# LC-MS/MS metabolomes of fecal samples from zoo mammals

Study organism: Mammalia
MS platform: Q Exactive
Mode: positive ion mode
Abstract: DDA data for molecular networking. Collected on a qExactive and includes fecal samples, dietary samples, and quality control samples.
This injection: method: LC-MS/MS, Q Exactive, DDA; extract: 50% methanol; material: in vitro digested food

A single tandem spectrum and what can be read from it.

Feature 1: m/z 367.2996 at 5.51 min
Minor (10–30 %) at m/z 95.0854 [C7H11+], 113.0960 [C7H13O+], 187.1483 [C14H19+ loss of C12H20O], 213.1630 [C16H21+ loss of C10H18O], 227.1792 [C17H23+ loss of C9H16O], 241.1948 [C18H25+ loss of C8H14O], 253.1952 [C19H25+ loss of C7H14O], 298.0322, 299.0302, 316.0432, 323.2730 [C24H35+ loss of C2H4O].
Major (30–70 %) at m/z 327.0792, 349.2885 [C26H37+ loss of H2O].
Dominant (> 70 %) at m/z 367.2993 [C26H39O+ (precursor)].
Call: Ion formula probably C26H39O+. Confidence 0.85.
